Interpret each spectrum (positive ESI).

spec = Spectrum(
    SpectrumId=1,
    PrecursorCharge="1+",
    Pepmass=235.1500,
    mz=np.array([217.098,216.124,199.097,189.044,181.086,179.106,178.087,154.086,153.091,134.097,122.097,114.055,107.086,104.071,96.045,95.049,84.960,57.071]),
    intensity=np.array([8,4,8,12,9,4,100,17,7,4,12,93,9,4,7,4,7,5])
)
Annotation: Fragments with one fitting formula: 107.086 C8H11+. Retention 1.2 min.

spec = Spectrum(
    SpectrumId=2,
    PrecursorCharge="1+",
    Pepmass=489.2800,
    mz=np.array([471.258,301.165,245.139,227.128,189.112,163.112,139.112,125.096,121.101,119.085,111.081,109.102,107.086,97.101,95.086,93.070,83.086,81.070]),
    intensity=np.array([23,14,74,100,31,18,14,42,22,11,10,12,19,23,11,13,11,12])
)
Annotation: Tentative composition C26H42NaO7+. Retention 4.0 min.
Peak formulas, by exact mass: m/z 81.070 C6H9+ | m/z 83.086 C6H11+ | m/z 93.070 C7H9+ | m/z 95.086 C7H11+ | m/z 97.101 C7H13+ | m/z 107.086 C8H11+ | m/z 109.102 C8H13+ | m/z 111.081 C7H11O+ | m/z 119.085 C9H11+ | m/z 139.112 C9H15O+ | m/z 163.112 C11H15O+ | m/z 189.112 C9H17O4+ | m/z 227.128 C12H19O4+ | m/z 245.139 C12H21O5+ | m/z 301.165 C15H25O6+

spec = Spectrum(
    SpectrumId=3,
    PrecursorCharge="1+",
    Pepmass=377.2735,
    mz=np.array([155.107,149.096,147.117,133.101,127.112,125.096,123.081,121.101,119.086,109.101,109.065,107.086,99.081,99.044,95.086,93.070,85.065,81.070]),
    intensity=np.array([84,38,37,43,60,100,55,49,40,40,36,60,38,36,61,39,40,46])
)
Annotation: Candidate ion formulas, none certain: C20H41O4S+, score 0.66. If right, neutral C20H40O4S, [M+H]+. If C20H41O4S+: peaks explained: 155.107 C9H15O2+, 149.096 C10H13O+, 147.117 C11H15+, 127.112 C8H15O+, 119.086 C9H11+, 109.101 C8H13+, 109.065 C7H9O+, 107.086 C8H11+, 99.081 C6H11O+, 99.044 C5H7O2+, 95.086 C7H11+, 93.070 C7H9+, 85.065 C5H9O+, 81.070 C6H9+. Retention 4.2 min.

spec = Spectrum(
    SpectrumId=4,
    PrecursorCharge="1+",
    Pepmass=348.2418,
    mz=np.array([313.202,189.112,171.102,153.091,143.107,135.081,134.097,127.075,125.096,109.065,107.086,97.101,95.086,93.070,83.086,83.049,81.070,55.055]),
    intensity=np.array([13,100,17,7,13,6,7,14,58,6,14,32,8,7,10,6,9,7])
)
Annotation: Fragments with one fitting formula: 143.107 C8H15O2+, 134.097 C9H12N+, 127.075 C7H11O2+, 109.065 C7H9O+, 107.086 C8H11+, 97.101 C7H13+, 95.086 C7H11+, 93.070 C7H9+, 83.086 C6H11+, 83.049 C5H7O+, 81.070 C6H9+, 55.055 C4H7+. Retention 4.4 min.

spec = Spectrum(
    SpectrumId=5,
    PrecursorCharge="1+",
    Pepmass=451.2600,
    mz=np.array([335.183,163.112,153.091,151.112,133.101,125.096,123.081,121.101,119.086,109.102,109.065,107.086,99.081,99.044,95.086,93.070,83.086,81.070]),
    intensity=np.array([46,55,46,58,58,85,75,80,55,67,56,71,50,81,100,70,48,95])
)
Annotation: Fragments with one fitting formula: 163.112 C11H15O+, 151.112 C10H15O+, 119.086 C9H11+, 109.102 C8H13+, 109.065 C7H9O+, 107.086 C8H11+, 99.081 C6H11O+, 99.044 C5H7O2+, 95.086 C7H11+, 93.070 C7H9+, 83.086 C6H11+, 81.070 C6H9+. Candidate ion formulas, none certain: C27H35N2O4+, score 0.29. Retention 4.7 min.

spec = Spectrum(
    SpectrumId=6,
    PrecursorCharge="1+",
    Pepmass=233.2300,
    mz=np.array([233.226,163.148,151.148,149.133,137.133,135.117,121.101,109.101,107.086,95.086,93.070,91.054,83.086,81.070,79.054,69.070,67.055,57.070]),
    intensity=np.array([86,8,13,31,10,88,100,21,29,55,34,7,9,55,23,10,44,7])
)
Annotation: No confident match or formula. Retention 5.4 min.

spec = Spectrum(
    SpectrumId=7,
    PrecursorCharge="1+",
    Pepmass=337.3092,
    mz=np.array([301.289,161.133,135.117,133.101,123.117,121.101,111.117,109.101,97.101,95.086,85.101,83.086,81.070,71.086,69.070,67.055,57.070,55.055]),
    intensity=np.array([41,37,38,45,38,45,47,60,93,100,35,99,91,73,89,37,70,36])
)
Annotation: Mass differences fit 2 H2O to 301.289. Fragments with one fitting formula: 135.117 C10H15+, 123.117 C9H15+, 111.117 C8H15+, 109.101 C8H13+, 97.101 C7H13+, 95.086 C7H11+, 85.101 C6H13+, 83.086 C6H11+, 81.070 C6H9+, 71.086 C5H11+, 69.070 C5H9+, 67.055 C5H7+, 57.070 C4H9+, 55.055 C4H7+. Retention 5.7 min.

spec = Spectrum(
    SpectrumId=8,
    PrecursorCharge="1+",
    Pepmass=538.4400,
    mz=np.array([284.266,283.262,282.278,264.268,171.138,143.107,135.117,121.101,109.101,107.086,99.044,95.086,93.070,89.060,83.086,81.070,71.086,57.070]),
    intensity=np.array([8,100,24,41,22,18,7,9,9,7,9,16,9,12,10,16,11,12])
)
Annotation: Fragments with one fitting formula: 135.117 C10H15+, 109.101 C8H13+, 107.086 C8H11+, 95.086 C7H11+, 93.070 C7H9+, 89.060 C4H9O2+, 83.086 C6H11+, 81.070 C6H9+, 71.086 C5H11+, 57.070 C4H9+. Retention 5.8 min.

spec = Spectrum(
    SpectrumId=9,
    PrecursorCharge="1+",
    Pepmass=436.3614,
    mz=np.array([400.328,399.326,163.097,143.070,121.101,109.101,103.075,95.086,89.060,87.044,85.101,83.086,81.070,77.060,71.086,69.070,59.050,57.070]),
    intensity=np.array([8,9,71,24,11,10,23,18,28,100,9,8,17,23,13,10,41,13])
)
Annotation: Fragments with one fitting formula: 109.101 C8H13+, 103.075 C5H11O2+, 95.086 C7H11+, 89.060 C4H9O2+, 87.044 C4H7O2+, 85.101 C6H13+, 83.086 C6H11+, 81.070 C6H9+, 77.060 C3H9O2+, 71.086 C5H11+, 69.070 C5H9+, 59.050 C3H7O+, 57.070 C4H9+. Candidate ion formulas, none certain: C23H50NO6+, score 0.31. Retention 5.8 min.

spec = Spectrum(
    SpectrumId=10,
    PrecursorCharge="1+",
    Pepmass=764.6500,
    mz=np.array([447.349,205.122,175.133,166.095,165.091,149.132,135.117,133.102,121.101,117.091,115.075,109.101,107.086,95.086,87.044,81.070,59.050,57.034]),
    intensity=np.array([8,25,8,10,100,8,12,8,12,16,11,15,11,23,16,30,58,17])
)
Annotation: Fragments with one fitting formula: 149.132 C11H17+, 135.117 C10H15+, 115.075 C6H11O2+, 109.101 C8H13+, 107.086 C8H11+, 95.086 C7H11+, 87.044 C4H7O2+, 81.070 C6H9+, 59.050 C3H7O+, 57.034 C3H5O+. Retention 6.4 min.

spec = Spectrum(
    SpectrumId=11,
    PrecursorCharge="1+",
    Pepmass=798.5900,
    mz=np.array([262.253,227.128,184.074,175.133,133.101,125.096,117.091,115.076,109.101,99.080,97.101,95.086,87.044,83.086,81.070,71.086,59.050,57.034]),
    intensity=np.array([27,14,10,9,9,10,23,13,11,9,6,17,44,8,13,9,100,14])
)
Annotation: Fragments with one fitting formula: 115.076 C6H11O2+, 109.101 C8H13+, 97.101 C7H13+, 95.086 C7H11+, 87.044 C4H7O2+, 83.086 C6H11+, 81.070 C6H9+, 71.086 C5H11+, 59.050 C3H7O+, 57.034 C3H5O+. Retention 6.4 min.

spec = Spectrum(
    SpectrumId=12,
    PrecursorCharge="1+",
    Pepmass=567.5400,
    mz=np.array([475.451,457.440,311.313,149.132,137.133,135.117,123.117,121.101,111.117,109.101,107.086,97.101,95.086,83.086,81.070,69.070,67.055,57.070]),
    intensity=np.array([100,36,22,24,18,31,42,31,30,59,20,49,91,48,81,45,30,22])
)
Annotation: Fragments with one fitting formula: 149.132 C11H17+, 137.133 C10H17+, 135.117 C10H15+, 123.117 C9H15+, 111.117 C8H15+, 109.101 C8H13+, 107.086 C8H11+, 97.101 C7H13+, 95.086 C7H11+, 83.086 C6H11+, 81.070 C6H9+, 69.070 C5H9+, 67.055 C5H7+, 57.070 C4H9+. Retention 6.7 min.

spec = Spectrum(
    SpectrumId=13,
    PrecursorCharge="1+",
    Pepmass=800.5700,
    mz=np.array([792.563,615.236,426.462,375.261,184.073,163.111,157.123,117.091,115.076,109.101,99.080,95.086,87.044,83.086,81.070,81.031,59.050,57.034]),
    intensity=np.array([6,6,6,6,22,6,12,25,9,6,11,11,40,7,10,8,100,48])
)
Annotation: Fragments with one fitting formula: 157.123 C9H17O2+, 115.076 C6H11O2+, 109.101 C8H13+, 95.086 C7H11+, 87.044 C4H7O2+, 83.086 C6H11+, 81.070 C6H9+, 59.050 C3H7O+, 57.034 C3H5O+. Retention 7.1 min.

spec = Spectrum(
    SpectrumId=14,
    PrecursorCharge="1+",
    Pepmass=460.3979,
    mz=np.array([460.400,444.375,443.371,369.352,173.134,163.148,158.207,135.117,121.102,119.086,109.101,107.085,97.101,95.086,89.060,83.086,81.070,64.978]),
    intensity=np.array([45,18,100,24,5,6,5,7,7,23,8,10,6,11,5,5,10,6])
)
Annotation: Tentative composition C30H54NS+. Retention 7.1 min.
Peak formulas, by exact mass: m/z 81.070 C6H9+ | m/z 83.086 C6H11+ | m/z 95.086 C7H11+ | m/z 97.101 C7H13+ | m/z 107.085 C8H11+ | m/z 109.101 C8H13+ | m/z 119.086 C9H11+ | m/z 135.117 C10H15+ | m/z 163.148 C12H19+ | m/z 369.352 C27H45+ | m/z 443.371 C30H51S+ | m/z 460.400 precursor

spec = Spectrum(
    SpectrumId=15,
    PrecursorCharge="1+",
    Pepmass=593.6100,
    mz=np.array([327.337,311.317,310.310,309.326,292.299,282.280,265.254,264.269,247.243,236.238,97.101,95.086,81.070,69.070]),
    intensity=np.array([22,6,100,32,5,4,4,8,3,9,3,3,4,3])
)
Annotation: Candidate ion formulas, none certain: C37H77N4O+, score 0.14. Retention 7.3 min.

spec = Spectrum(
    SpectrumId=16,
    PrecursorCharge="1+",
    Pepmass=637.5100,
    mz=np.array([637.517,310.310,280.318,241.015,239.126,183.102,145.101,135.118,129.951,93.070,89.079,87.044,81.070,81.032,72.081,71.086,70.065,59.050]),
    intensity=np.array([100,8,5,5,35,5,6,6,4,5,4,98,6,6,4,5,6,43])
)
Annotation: Fragments with one fitting formula: 145.101 C11H13+, 93.070 C7H9+, 87.044 C4H7O2+, 81.070 C6H9+, 71.086 C5H11+, 70.065 C4H8N+, 59.050 C3H7O+. Retention 7.3 min.

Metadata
Organism or sample type: Homo sapiens
MS platform: Q Exactive
Extract: ethanol-water (9:1)
Material: anal region
Clinical group: healthy
Method: C18 positive ESI, Q Exactive
Title: Amerindians UrbanizationGradient
Accession: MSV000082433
